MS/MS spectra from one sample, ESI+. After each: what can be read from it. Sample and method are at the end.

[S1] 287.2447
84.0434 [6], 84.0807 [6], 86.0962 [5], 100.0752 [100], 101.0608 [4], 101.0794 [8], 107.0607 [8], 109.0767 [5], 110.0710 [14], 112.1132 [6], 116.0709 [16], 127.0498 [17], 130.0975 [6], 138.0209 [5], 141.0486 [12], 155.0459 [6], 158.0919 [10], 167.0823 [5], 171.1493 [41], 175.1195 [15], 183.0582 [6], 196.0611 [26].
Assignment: Ranked ion formulas (unconfirmed): C14H31N4O2+, score 0.12. Small ions: 158.0919 C6H12N3O2+, 116.0709 C5H10NO2+, 84.0807 C5H10N+. tR 17 s.

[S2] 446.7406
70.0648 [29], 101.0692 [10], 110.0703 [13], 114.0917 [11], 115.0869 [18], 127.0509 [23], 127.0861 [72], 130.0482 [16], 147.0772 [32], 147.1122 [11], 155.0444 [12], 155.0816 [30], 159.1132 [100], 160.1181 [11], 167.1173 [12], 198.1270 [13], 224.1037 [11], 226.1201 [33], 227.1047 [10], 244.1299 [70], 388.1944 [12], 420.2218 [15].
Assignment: Small ions: 155.0444 C6H7N2O3+, 147.1122 C6H15N2O2+, 115.0869 C5H11N2O+, 114.0917 C6H12NO+, 70.0648 C4H8N+. tR 115 s.

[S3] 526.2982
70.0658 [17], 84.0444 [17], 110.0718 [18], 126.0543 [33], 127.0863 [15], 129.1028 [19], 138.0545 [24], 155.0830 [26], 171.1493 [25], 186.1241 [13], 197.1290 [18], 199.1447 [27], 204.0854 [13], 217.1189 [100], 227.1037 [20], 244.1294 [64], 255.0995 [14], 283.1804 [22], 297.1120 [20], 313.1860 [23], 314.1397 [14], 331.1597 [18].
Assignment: Tentative composition C23H40N7O7+. This scan alone may not settle the call. tR 135 s.
Annotated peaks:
313.1860: C14H25N4O4+
283.1804: C18H23N2O+
255.0995: C12H11N6O+
199.1447: C10H19N2O2+
197.1290: C10H17N2O2+
186.1241: C8H16N3O2+
171.1493: C9H19N2O+
138.0545: C7H8NO2+
129.1028: C6H13N2O+
127.0863: C6H11N2O+
126.0543: C6H8NO2+
110.0718: C5H8N3+
84.0444: C4H6NO+
70.0658: C4H8N+
Structure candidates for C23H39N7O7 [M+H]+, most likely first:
NCCCCC(N)C(=O)NCC(=O)N1CCCC1C(=O)N1CCCC1C(=O)NC(CCC(N)=O)C(=O)O (in silico) (0.07)
NCCCCC(NC(=O)C1CCCN1C(=O)CN)C(=O)N1CCCC1C(=O)NC(CCC(N)=O)C(=O)O (in silico) (0.03)
other (0.90)

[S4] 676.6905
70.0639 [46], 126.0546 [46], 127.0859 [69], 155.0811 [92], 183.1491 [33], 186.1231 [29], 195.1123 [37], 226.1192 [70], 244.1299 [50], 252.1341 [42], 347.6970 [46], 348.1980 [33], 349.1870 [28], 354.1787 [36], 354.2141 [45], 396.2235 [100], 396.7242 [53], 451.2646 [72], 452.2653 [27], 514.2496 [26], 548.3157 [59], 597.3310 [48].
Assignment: No confident match or formula. tR 180 s.

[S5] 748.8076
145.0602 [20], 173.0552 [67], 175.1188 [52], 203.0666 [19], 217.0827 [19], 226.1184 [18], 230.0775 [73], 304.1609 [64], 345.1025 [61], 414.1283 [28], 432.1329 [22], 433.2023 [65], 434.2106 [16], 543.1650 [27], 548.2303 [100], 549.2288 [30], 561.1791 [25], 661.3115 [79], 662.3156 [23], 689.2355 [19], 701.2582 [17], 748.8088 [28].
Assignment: Small ions: 173.0552 C6H9N2O4+, 145.0602 C5H9N2O3+. tR 183 s.

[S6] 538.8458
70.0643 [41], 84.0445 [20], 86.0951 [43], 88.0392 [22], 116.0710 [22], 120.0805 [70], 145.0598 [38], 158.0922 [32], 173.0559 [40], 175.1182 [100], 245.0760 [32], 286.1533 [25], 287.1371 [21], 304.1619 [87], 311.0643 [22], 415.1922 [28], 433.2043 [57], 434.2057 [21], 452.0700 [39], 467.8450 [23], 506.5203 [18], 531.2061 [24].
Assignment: Small ions: 158.0922 C6H12N3O2+, 120.0805 C8H10N+, 116.0710 C5H10NO2+, 88.0392 C3H6NO2+, 84.0445 C4H6NO+, 70.0643 C4H8N+. tR 185 s.

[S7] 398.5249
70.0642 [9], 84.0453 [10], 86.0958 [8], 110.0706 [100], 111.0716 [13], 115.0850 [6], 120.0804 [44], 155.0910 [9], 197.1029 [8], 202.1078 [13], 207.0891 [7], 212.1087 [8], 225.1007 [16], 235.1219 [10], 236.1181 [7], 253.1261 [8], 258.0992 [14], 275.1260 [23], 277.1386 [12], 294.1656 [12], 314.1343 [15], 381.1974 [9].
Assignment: Small ions: 120.0804 C8H10N+, 110.0706 C5H8N3+, 86.0958 C5H12N+, 84.0453 C4H6NO+, 70.0642 C4H8N+. tR 211 s.

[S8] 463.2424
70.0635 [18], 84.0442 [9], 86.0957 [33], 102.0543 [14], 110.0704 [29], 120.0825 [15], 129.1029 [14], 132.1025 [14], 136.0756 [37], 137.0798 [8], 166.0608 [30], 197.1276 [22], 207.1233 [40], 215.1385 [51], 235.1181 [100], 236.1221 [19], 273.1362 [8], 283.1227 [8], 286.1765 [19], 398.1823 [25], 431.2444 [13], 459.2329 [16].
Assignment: Small ions: 132.1025 C6H14NO2+, 129.1029 C6H13N2O+, 110.0704 C5H8N3+, 102.0543 C4H8NO2+, 86.0957 C5H12N+, 84.0442 C4H6NO+. tR 213 s.

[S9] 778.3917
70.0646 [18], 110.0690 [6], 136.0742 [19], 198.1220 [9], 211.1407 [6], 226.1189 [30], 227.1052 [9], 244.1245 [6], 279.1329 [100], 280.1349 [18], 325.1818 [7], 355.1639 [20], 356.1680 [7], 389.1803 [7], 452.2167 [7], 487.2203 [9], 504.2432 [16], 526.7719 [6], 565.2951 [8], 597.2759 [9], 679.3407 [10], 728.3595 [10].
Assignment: Small ions: 70.0646 C4H8N+. tR 219 s.

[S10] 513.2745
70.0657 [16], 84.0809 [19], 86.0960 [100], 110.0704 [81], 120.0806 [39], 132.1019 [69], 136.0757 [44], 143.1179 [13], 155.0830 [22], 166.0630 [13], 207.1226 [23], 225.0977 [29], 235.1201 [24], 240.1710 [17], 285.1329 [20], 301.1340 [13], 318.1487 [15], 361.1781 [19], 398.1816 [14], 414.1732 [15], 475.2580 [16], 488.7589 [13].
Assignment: Small ions: 120.0806 C8H10N+, 110.0704 C5H8N3+, 86.0960 C5H12N+, 84.0809 C5H10N+, 70.0657 C4H8N+. tR 234 s.

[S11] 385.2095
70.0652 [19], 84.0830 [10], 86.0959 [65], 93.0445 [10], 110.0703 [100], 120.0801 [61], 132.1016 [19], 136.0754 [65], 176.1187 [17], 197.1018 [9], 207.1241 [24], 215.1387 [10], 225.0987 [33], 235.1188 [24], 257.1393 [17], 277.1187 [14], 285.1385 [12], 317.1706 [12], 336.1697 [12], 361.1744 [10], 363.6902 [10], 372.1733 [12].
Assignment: Small ions: 120.0801 C8H10N+, 93.0445 C5H5N2+, 86.0959 C5H12N+, 70.0652 C4H8N+. tR 234 s.

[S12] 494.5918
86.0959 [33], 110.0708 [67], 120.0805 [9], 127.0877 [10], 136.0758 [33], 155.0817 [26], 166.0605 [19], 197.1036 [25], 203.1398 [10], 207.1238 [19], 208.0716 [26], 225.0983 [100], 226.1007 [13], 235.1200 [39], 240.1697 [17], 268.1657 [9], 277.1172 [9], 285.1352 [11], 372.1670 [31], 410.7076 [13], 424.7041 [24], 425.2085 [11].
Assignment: Small ions: 120.0805 C8H10N+, 110.0708 C5H8N3+, 86.0959 C5H12N+. tR 235 s.

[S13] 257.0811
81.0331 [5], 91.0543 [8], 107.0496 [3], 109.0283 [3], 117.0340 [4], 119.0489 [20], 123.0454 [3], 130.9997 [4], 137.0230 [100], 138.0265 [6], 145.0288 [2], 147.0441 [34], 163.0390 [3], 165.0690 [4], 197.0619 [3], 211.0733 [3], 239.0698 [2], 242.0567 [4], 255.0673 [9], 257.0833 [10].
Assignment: Likely isoliquiritigenin, O=C(C=Cc1ccc(O)cc1)c1ccc(O)cc1O or a close isomer (C15H12O4, [M+H]+). tR 245 s.
Annotated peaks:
257.0833: C15H13O4+ (precursor)
147.0441: C9H7O2+
137.0230: C7H5O3+
119.0489: C8H7O+
91.0543: C7H7+
81.0331: C5H5O+
Structure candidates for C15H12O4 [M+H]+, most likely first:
isoliquiritigenin, O=C(C=Cc1ccc(O)cc1)c1ccc(O)cc1O (0.21)
Liquiritigenin, O=C1CC(c2ccc(O)cc2)Oc2cc(O)ccc21 (0.12)
other (0.67)

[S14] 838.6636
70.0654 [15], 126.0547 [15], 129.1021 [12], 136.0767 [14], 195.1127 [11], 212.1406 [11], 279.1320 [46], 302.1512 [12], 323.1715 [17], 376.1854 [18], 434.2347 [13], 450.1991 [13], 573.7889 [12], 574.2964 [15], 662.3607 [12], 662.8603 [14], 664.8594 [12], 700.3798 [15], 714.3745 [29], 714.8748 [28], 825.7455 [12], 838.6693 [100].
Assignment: Small ions: 70.0654 C4H8N+. tR 257 s.

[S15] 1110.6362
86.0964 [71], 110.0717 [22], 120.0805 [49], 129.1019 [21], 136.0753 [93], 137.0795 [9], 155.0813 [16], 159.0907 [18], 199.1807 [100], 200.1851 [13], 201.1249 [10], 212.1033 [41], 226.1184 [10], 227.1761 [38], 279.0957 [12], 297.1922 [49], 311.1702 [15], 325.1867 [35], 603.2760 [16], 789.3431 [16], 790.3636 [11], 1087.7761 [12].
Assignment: Small ions: 120.0805 C8H10N+, 86.0964 C5H12N+. tR 286 s.

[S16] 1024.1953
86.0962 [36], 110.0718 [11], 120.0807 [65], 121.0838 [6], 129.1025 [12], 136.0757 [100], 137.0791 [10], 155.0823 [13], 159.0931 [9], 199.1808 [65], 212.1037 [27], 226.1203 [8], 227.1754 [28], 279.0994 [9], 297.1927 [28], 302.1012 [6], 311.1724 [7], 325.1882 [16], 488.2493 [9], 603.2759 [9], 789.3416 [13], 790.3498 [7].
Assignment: Small ions: 129.1025 C6H13N2O+, 120.0807 C8H10N+, 86.0962 C5H12N+. tR 286 s.

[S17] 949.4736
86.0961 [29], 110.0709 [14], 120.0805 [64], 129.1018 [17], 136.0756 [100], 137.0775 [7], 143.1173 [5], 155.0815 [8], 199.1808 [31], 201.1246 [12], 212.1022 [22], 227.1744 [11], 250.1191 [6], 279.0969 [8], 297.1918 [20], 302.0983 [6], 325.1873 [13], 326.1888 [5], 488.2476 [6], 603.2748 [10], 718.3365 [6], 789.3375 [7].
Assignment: Small ions: 120.0805 C8H10N+, 110.0709 C5H8N3+, 86.0961 C5H12N+. tR 286 s.

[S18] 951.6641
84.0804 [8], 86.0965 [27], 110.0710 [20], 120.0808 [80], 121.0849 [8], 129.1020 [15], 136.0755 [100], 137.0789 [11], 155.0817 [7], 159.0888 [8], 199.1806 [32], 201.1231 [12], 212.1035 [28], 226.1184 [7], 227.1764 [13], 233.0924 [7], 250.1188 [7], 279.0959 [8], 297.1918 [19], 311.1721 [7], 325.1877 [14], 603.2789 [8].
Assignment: Small ions: 120.0808 C8H10N+, 110.0710 C5H8N3+, 86.0965 C5H12N+, 84.0804 C5H10N+. tR 298 s.

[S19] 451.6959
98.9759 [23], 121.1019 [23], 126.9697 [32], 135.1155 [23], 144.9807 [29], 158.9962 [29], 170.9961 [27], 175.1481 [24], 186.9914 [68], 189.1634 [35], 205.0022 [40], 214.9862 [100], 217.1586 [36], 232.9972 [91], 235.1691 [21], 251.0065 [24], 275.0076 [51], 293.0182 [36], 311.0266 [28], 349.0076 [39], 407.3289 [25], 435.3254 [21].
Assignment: Small ions: 121.1019 C9H13+. tR 304 s.

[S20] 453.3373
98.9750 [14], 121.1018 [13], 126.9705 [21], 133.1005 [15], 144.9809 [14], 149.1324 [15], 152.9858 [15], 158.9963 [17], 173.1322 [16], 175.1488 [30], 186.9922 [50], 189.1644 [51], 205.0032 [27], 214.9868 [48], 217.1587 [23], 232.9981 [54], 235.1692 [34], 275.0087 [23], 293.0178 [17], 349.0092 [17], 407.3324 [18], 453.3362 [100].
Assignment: Likely formula C30H44O3 ([M+H]+, ion C30H45O3+). Some main peaks are unassigned, so the spectrum may be mixed. tR 312 s.

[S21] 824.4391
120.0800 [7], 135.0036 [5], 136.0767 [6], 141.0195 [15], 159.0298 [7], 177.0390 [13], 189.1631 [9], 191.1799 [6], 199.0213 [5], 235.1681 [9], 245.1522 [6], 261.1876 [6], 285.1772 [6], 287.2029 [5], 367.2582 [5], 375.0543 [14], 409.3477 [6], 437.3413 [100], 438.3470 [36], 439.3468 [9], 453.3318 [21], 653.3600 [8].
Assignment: Small ions: 136.0767 C8H10NO+, 120.0800 C8H10N+. tR 332 s.

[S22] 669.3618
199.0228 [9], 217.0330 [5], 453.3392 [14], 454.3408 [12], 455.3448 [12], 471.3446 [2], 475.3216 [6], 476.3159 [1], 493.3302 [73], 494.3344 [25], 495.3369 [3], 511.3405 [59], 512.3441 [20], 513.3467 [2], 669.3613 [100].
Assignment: [M+Na]+ of C36H54O10; a weak lead is CC1(C(=O)O)CCC2(C)CCC3(C)C(=CC(=O)C4C5(C)CCC(OC6OC(C(=O)O)C(O)C(O)C6O)C(C)(C)C5CCC43C)C2C1 or something close to it. This ion alone may not settle the call. tR 347 s.
Annotated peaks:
669.3613: C36H54NaO10+ (precursor)
493.3302: C30H46NaO4+
454.3408: C28H47NaO3+•
453.3392: C30H45O3+
217.0330: C6H10NaO7+
199.0228: C8H7O6+

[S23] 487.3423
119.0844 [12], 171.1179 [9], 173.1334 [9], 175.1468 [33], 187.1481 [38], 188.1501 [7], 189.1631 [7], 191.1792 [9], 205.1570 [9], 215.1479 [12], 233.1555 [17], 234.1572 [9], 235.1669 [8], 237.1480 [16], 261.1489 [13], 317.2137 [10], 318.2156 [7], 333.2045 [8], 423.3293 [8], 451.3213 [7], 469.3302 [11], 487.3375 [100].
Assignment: Losses from the precursor: H2O to 469.3302, 2 H2O to 451.3213. Small ions: 173.1334 C13H17+, 171.1179 C13H15+. tR 359 s.

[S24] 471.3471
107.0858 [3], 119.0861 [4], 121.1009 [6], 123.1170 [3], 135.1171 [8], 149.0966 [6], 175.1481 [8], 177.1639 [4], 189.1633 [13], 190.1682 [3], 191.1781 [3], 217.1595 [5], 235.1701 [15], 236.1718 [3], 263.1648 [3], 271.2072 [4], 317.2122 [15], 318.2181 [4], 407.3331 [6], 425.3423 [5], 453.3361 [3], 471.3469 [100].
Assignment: [M+H]+ of C30H46O4, probably enoxolone, CC1(C(=O)O)CCC2(C)CCC3(C)C(=CC(=O)C4C5(C)CCC(O)C(C)(C)C5CCC43C)C2C1. tR 414 s.
Annotated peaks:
471.3469: C30H47O4+ (precursor)
453.3361: C30H45O3+
425.3423: C29H45O2+
407.3331: C29H43O+
317.2122: C20H29O3+
271.2072: C19H27O+
263.1648: C16H23O3+
235.1701: C15H23O2+
217.1595: C15H21O+
189.1633: C14H21+
177.1639: C13H21+
175.1481: C13H19+
149.0966: C10H13O+
135.1171: C10H15+
123.1170: C9H15+
121.1009: C9H13+
119.0861: C9H11+
107.0858: C8H11+
Structure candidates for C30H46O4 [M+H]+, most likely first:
enoxolone, CC1(C(=O)O)CCC2(C)CCC3(C)C(=CC(=O)C4C5(C)CCC(O)C(C)(C)C5CCC43C)C2C1 (0.85)
other (0.15)

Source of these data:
Organism: Homo sapiens
MS platform: maXis
Sample: extract: methanol; time: time point 7; material: saliva
Project: SEED - Saliva Metabolomics
MassIVE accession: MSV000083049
